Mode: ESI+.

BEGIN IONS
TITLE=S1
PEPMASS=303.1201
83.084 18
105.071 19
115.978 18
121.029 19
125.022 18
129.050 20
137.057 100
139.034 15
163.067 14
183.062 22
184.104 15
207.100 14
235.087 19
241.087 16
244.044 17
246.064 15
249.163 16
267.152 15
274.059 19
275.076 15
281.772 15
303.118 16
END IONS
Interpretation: Tentative composition C15H20NaO5+. Some main peaks are unassigned, so the spectrum may be mixed. It comes off at 1.3 min.

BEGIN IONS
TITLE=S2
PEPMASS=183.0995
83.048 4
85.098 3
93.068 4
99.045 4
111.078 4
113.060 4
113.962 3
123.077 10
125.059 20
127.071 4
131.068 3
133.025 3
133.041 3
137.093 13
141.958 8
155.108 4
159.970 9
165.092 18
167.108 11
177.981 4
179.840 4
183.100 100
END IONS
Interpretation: Neutral losses: CH2O2 to 137.093, C2H4O2 to 123.077. By mass alone: 125.059 C7H9O2+, 113.060 C6H9O2+. Formula: undetermined. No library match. It comes off at 1.7 min.

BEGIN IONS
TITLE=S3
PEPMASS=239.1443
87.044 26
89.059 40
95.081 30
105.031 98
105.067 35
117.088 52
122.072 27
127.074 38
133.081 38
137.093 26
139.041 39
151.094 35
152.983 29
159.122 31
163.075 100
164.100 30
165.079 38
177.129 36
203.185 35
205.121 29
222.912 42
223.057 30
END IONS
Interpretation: Formula: undetermined. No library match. It comes off at 1.9 min.

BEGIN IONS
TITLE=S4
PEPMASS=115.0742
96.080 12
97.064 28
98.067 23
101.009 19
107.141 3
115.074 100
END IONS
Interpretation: Neutral losses: H2O to 97.064. Formula: undetermined. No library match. It comes off at 1.9 min.

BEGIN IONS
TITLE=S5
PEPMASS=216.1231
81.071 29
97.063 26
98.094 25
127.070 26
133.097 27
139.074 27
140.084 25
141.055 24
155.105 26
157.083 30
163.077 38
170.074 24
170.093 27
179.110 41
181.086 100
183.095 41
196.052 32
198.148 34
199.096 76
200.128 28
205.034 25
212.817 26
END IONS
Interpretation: The ion is C10H18NO4+. It comes off at 2.3 min.

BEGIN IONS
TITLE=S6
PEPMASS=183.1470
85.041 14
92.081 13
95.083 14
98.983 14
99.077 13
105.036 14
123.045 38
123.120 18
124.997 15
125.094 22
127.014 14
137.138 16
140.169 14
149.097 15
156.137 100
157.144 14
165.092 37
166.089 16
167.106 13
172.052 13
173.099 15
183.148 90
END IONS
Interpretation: Formula: undetermined. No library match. It comes off at 3.2 min.

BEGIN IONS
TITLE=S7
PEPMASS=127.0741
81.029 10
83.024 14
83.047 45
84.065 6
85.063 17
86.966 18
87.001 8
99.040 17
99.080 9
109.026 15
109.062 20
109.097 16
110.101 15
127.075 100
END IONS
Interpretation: Neutral losses: H2O to 109.062, C2H2O to 85.063. By mass alone: 99.080 C6H11O+, 83.024 C3H3N2O+. Formula: undetermined. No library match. It comes off at 3.5 min.

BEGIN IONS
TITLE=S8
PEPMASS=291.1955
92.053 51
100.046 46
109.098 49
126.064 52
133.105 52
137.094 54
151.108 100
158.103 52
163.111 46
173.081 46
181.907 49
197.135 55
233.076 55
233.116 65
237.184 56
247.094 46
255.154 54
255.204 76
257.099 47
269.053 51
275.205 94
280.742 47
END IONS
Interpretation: Tentative composition C18H27O3+. Some main peaks are unassigned, so the spectrum may be mixed. It comes off at 3.7 min.

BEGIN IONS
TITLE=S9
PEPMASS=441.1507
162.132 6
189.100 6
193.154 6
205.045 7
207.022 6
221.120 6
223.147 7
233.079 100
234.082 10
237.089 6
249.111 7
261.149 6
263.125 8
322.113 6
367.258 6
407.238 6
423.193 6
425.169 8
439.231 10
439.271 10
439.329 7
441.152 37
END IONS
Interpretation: Tentative composition C22H26NaO8+. A better scan would help confirm this. Confidence 0.82. It comes off at 3.7 min.
Peak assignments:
  441.152: C22H26NaO8+ (precursor)
  249.111: C14H17O4+
  233.079: C13H13O4+
  223.147: C17H19+
  205.045: C9H10NaO4+

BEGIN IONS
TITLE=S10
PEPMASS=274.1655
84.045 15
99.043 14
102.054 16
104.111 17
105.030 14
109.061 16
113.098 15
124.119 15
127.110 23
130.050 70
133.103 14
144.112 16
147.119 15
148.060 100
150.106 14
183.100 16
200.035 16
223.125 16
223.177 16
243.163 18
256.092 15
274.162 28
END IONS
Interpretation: [M+H]+ of C13H23NO5; a weak lead is Glu-C8:0, CCCCCCCC(=O)NC(CCC(=O)O)C(=O)O or something close to it. Some main peaks are unassigned, so the spectrum may be mixed. It comes off at 3.8 min.

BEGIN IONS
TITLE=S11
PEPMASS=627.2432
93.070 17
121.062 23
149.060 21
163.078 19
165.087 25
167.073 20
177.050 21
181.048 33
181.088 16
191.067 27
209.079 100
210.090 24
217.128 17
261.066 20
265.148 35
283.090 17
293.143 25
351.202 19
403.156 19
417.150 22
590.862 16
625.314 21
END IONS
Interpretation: By mass alone: 93.070 C7H9+. Formula: undetermined. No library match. It comes off at 3.9 min.

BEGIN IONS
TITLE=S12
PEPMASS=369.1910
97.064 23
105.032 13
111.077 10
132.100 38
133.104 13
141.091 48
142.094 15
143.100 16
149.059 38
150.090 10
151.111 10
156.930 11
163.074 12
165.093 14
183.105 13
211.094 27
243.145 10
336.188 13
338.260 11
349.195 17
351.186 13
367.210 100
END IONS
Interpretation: Tentative composition C19H29O7+. Some main peaks are unassigned, so the spectrum may be mixed. It comes off at 4.0 min.

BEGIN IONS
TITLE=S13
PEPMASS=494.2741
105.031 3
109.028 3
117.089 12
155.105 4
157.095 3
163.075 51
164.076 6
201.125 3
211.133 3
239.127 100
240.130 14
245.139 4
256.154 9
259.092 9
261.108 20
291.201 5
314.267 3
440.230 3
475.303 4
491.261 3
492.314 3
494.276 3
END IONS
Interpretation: C26H40NO8+; most likely C13H18O4 as [2M+NH4]+. No structure assigned. Another ion of the same compound would help confirm this. Confidence 0.76. It comes off at 4.2 min.
Peak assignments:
  494.276: C26H40NO8+ (precursor)
  256.154: C13H22NO4+
  239.127: C13H19O4+
  163.075: C10H11O2+

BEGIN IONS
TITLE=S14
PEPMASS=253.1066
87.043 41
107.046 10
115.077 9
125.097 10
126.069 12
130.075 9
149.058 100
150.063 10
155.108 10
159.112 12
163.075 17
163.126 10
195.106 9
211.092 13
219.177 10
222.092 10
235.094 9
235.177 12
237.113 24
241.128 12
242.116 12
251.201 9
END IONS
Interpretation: Tentative composition C13H17O5+. Some main peaks are unassigned, so the spectrum may be mixed. It comes off at 4.3 min.

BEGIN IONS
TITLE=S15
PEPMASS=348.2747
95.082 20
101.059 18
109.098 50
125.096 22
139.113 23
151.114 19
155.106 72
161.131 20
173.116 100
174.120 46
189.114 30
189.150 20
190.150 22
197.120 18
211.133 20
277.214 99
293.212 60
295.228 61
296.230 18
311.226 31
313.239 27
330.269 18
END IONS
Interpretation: Tentative composition C18H38NO5+. It comes off at 4.3 min.

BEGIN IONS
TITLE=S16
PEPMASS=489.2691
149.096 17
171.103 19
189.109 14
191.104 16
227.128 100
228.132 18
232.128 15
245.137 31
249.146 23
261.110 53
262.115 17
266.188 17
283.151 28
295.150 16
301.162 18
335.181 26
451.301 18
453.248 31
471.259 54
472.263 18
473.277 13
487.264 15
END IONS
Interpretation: Tentative composition C24H41O10+. A better scan would help confirm this. It comes off at 4.5 min.

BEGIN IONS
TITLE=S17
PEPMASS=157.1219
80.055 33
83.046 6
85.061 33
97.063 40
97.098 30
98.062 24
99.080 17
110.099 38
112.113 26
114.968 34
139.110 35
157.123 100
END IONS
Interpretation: Neutral losses: H2O to 139.110. By mass alone: 99.080 C6H11O+. Formula: undetermined. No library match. It comes off at 4.6 min.

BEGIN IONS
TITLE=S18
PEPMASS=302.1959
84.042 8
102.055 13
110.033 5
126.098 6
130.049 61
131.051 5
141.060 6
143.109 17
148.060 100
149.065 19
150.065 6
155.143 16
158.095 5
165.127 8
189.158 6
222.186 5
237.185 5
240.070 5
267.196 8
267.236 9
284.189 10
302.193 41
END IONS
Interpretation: Likely Glu-C10:0, CCCCCCCCCC(=O)NC(CCC(=O)O)C(=O)O or a close isomer (C15H27NO5, [M+H]+). Likely class: Carboxylic acids and derivatives. Confidence 0.75. It comes off at 4.6 min.
Possible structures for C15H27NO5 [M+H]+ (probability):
  Glu-C10:0, CCCCCCCCCC(=O)NC(CCC(=O)O)C(=O)O 31%
  other 69%
Peak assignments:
  302.193: C15H28NO5+ (precursor)
  165.127: C11H17O+
  158.095: C11H12N+
  155.143: C10H19O+
  148.060: C5H10NO4+
  130.049: C5H8NO3+
  102.055: C4H8NO2+

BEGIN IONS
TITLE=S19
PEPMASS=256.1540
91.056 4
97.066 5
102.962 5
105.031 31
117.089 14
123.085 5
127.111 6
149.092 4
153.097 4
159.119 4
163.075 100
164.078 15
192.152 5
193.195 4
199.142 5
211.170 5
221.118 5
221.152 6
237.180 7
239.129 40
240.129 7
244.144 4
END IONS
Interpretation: The ion is C13H22NO4+. A better scan would help confirm this. Confidence 0.90. It comes off at 4.7 min.
Peak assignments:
  221.118: C13H17O3+ (loss of H2O + NH3)
  163.075: C10H11O2+ (loss of C3H11NO2)
  127.111: C8H15O+

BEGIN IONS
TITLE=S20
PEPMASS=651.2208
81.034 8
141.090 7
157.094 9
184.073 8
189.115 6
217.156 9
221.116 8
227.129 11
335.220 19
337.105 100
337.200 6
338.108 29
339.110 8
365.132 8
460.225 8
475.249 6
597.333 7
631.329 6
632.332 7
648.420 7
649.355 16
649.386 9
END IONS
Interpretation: Tentative composition C36H36NaO10+. Confidence 0.63. It comes off at 4.8 min.
Peak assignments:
  221.116: C13H17O3+
  217.156: C13H22NaO+
  141.090: C8H13O2+
  81.034: C5H5O+

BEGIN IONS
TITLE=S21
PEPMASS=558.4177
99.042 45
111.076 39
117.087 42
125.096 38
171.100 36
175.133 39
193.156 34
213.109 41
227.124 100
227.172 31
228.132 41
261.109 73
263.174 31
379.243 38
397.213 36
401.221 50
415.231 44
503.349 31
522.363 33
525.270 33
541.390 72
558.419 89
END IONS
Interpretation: Neutral losses: NH3 to 541.390. Formula: undetermined. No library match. It comes off at 4.8 min.

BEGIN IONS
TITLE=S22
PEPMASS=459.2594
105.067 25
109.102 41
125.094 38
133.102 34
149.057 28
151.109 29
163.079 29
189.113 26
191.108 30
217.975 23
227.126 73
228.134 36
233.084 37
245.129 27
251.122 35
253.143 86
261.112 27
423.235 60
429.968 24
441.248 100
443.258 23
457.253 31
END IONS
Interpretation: Neutral losses: H2O to 441.248, 2 H2O to 423.235. By mass alone: 109.102 C8H13+. Formula: undetermined. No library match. It comes off at 4.8 min.

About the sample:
Organism or sample type: Homo sapiens
Mass spectrometer: maXis
Preparation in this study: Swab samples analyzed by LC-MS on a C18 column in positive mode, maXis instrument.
Material: skin swab, navel
Method: C18 column, positive mode, maXis
Title: Surferbiome London
